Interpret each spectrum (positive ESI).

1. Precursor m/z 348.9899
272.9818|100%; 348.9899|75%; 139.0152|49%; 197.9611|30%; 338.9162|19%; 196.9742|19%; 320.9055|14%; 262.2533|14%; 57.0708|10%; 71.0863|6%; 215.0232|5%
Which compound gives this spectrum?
[M+Na]+ of C9H18Cl3O4P; best candidate, uncertain: Tris(1-chloro-2-propyl)phosphate, CC(CCl)OP(=O)(OC(C)CCl)OC(C)CCl. Observed at 78.8 min.

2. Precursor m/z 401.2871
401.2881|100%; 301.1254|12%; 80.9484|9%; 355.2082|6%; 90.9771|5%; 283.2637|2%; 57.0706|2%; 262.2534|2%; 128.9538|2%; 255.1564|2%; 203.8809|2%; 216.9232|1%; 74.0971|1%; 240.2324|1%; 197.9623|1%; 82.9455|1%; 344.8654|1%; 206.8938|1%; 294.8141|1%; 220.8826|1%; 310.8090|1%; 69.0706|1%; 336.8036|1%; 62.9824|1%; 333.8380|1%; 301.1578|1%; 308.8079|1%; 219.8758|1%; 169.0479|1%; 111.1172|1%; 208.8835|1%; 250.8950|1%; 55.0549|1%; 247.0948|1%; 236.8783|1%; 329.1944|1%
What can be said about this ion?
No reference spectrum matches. No formula scored well. Fragments with one fitting formula: 111.1172 C8H15+, 74.0971 C4H12N+, 69.0706 C5H9+. Observed at 78.9 min.

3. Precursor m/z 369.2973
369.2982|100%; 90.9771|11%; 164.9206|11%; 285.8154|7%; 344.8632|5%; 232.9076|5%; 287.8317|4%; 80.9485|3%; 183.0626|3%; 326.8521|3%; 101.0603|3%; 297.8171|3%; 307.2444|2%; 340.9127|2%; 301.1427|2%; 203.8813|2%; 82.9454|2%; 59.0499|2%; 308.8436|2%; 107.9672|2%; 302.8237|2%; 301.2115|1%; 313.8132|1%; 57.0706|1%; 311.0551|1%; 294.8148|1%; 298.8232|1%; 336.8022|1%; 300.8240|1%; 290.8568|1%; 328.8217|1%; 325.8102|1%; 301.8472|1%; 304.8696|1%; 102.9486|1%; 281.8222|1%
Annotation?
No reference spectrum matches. No formula scored well. Fragments with one fitting formula: 101.0603 C5H9O2+. Observed at 79.1 min.

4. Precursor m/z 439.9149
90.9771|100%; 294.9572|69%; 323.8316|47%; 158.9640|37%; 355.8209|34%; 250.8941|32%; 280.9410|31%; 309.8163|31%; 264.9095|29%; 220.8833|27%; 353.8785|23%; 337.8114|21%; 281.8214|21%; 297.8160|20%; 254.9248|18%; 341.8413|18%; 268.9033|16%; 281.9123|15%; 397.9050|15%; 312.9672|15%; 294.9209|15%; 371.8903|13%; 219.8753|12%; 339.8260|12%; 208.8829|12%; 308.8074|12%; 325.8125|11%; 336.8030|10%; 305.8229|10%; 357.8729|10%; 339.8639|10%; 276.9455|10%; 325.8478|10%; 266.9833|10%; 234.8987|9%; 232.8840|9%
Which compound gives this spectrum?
Likely inorganic or metal-containing ion. Observed at 79.0 min.

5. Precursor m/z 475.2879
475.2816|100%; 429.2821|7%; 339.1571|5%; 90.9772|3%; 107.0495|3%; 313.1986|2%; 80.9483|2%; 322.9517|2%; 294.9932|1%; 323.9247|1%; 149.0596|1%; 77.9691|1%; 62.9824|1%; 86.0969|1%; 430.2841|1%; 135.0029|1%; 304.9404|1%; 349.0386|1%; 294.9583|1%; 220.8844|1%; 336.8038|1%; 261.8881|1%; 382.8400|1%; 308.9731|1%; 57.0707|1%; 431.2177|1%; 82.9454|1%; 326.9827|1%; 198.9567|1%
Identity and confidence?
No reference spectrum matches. No formula scored well. Fragments with one fitting formula: 107.0495 C7H7O+, 86.0969 C5H12N+. Observed at 78.8 min.

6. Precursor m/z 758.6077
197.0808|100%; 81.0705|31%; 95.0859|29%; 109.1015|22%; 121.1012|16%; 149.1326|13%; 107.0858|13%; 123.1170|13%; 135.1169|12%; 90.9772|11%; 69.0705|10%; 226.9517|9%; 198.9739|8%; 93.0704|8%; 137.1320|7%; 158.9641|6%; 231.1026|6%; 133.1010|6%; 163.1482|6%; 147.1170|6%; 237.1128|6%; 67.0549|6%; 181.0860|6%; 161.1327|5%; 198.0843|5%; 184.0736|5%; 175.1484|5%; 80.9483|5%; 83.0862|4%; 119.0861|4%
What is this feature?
Ion formula probably C50H80NO4+. Observed at 79.0 min.

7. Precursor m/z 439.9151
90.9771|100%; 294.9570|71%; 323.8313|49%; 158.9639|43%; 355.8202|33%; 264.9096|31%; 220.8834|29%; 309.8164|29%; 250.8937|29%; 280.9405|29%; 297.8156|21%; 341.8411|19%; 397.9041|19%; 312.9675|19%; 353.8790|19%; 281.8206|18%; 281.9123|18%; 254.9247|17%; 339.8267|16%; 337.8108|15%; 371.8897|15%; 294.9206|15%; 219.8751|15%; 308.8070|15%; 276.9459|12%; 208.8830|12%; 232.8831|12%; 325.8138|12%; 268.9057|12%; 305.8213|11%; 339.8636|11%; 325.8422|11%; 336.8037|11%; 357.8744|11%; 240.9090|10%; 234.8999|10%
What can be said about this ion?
Likely inorganic or metal-containing ion. Observed at 78.7 min.

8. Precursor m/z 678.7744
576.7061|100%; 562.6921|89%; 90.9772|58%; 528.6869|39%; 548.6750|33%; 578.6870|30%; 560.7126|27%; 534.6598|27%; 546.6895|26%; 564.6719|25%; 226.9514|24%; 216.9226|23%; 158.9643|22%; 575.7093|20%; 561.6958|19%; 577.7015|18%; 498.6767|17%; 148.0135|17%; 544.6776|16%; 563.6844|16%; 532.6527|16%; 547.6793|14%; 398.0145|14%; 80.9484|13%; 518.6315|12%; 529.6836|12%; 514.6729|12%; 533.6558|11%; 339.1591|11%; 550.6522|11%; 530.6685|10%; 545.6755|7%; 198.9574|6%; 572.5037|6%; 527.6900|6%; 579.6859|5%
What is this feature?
Likely inorganic or metal-containing ion. Observed at 78.9 min.

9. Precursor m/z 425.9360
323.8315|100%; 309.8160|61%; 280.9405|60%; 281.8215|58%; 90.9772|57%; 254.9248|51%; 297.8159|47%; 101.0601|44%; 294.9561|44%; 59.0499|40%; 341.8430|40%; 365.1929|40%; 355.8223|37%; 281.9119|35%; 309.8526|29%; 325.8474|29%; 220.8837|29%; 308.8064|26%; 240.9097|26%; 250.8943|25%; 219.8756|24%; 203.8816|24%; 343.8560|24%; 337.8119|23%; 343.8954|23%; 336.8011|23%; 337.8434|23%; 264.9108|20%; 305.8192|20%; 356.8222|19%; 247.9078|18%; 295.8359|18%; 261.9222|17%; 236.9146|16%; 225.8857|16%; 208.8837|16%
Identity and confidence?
Likely inorganic or metal-containing ion. Observed at 78.8 min.

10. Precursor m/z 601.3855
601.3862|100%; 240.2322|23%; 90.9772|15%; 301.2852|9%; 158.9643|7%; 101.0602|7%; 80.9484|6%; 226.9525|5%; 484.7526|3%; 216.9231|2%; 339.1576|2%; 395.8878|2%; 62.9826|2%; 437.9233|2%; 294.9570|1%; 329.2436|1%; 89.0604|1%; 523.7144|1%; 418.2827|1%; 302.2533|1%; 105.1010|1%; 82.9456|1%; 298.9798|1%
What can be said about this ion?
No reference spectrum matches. No formula scored well. Fragments with one fitting formula: 101.0602 C5H9O2+, 89.0604 C4H9O2+. Observed at 79.0 min.

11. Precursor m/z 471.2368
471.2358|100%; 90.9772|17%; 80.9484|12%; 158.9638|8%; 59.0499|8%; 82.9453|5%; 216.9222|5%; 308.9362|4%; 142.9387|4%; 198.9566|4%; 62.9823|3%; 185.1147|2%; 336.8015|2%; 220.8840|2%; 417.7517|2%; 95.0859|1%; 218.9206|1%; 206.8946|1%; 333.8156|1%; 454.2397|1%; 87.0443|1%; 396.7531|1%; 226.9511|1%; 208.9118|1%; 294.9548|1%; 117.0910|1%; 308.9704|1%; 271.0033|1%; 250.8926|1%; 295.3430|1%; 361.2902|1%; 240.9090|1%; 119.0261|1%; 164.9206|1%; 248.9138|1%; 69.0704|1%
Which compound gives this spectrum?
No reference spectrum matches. No formula scored well. Fragments with one fitting formula: 117.0910 C6H13O2+, 95.0859 C7H11+, 87.0443 C4H7O2+. Observed at 78.8 min.

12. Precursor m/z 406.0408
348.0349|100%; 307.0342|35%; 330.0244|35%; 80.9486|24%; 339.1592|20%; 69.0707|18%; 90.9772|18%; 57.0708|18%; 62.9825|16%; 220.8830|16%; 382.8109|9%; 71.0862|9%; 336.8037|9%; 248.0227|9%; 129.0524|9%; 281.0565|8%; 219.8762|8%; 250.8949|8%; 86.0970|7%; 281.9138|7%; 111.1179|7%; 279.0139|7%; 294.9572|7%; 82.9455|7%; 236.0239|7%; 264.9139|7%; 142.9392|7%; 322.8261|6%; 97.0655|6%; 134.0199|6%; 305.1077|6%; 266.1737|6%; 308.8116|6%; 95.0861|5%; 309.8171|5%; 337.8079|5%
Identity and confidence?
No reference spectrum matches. No formula scored well. Fragments with one fitting formula: 97.0655 C6H9O+, 95.0861 C7H11+, 86.0970 C5H12N+, 71.0862 C5H11+. Observed at 78.8 min.

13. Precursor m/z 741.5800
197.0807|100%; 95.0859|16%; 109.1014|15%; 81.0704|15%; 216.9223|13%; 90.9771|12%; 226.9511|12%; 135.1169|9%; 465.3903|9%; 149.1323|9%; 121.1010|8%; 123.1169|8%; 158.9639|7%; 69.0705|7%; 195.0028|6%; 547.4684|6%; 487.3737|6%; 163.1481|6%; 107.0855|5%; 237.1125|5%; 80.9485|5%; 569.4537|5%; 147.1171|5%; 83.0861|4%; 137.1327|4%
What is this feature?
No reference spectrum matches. No formula scored well. Fragments with one fitting formula: 135.1169 C10H15+, 123.1169 C9H15+, 109.1014 C8H13+, 95.0859 C7H11+, 81.0704 C6H9+. Observed at 78.9 min.

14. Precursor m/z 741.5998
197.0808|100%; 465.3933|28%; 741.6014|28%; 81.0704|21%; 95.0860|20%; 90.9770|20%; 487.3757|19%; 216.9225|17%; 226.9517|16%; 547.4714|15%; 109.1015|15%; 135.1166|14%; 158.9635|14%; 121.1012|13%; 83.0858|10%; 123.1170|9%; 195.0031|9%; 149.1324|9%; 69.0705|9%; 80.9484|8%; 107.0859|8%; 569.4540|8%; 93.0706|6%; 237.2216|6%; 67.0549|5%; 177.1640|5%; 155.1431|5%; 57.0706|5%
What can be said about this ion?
Ion formula probably C45H82NaO6+. Observed at 79.1 min.

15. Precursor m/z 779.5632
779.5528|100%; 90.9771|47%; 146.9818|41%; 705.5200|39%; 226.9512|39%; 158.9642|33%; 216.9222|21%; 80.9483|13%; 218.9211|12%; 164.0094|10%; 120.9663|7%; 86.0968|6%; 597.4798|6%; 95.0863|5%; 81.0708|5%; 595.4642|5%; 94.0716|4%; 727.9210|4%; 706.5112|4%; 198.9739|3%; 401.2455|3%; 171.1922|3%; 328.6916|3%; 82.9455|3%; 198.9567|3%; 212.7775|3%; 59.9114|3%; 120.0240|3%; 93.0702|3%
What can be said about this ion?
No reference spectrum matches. No formula scored well. Fragments with one fitting formula: 95.0863 C7H11+, 93.0702 C7H9+, 86.0968 C5H12N+. Observed at 78.8 min.

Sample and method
Organism: Bathymodiolus brooksi
Mass spectrometer: Q Exactive
Preparation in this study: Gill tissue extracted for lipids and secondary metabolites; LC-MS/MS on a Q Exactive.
Sample: material: gill tissue
Data set: Bathymodiolus comp
MassIVE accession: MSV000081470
